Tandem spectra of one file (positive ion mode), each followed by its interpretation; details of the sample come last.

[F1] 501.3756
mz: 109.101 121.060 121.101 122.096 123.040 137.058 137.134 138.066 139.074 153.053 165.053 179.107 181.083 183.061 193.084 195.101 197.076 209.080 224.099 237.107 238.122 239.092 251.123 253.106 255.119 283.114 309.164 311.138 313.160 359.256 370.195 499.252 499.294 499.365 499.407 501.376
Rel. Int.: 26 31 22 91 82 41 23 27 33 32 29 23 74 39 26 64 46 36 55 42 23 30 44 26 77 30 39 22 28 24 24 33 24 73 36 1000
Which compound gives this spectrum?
Small ions: 122.096 C8H12N+, 121.101 C9H13+, 109.101 C8H13+. No confident formula. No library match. It comes off at 27 s.

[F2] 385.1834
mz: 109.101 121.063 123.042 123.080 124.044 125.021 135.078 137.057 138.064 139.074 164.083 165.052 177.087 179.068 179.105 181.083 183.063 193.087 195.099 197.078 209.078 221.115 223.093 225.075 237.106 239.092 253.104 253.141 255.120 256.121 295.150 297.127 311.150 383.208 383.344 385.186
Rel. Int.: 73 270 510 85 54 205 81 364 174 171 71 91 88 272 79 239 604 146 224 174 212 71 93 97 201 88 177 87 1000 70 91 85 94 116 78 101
assignment: [C8H13+] - - - - [C4H6NaO3+] [C7H12NaO+] - - - - [C7H10NaO3+] [C9H14NaO2+] - [C9H16NaO2+] - - - - - - [C11H18NaO3+] [C10H16NaO4+] - - - [C11H18NaO5+] [C12H22NaO4+] - - [C14H24NaO5+ (C3H6O3 lost)] - [C16H23O6+ (CH7NaO2 lost)] - - [precursor]
Annotation?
Best ion formula, uncertain: C17H30NaO8+. It comes off at 27 s.

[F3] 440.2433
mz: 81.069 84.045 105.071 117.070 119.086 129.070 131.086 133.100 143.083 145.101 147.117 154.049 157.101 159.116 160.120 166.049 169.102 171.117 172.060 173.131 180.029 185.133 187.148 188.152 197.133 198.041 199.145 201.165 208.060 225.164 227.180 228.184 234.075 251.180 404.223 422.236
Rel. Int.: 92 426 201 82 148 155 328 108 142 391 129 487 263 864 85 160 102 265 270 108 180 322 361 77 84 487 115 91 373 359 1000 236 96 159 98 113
assignment: [C6H9+] [C4H6NO+] [C8H9+] [C9H9+] [C9H11+] [C10H9+] [C10H11+] [C10H13+] - [C11H13+] [C11H15+] [C7H8NO3+] [C12H13+] [C12H15+] - [C8H8NO3+] - [C13H15+] [C7H10NO4+] [C13H17+] [C8H6NO4+] [C14H17+] [C14H19+] - [C15H17+] [C8H8NO5+] - [C15H21+] [C10H10NO4+] [C17H21+] [C17H23+] - [C12H12NO4+] [C19H23+] [C26H30NO3+ (2 H2O lost)] -
Identity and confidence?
Best ion formula, uncertain: C26H34NO5+. It comes off at 29 s.

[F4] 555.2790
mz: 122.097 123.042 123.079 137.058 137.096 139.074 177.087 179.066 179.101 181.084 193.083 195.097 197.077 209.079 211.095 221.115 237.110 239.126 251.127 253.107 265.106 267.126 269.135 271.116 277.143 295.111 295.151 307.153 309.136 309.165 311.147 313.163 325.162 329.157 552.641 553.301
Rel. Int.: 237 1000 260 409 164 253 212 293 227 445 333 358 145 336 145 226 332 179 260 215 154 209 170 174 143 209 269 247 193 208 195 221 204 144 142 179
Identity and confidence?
Small ions: 122.097 C8H12N+. No confident formula. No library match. It comes off at 396 s.

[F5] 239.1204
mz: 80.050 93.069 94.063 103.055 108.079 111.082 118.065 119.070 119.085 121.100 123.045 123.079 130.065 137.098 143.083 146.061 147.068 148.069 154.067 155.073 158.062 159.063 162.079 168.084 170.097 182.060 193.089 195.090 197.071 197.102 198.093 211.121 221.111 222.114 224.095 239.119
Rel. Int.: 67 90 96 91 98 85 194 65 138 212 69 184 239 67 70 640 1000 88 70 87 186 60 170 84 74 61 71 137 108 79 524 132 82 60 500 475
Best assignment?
Small ions: 170.097 C12H12N+, 118.065 C8H8N+, 80.050 C5H6N+. No confident formula. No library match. It comes off at 403 s.

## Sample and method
Sample origin: Chaetomium homopilatum
Mass spectrometer: impact HD
Preparation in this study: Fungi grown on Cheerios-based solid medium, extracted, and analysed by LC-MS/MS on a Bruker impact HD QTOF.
Material: fungal culture extract
Medium: Cheerios-based medium
Dataset: Metabolomic fungi samples grown on a Cheerios-based medium UPDATED
Keywords: Metabolomic, fungi, Microbes, Cheerios
Repository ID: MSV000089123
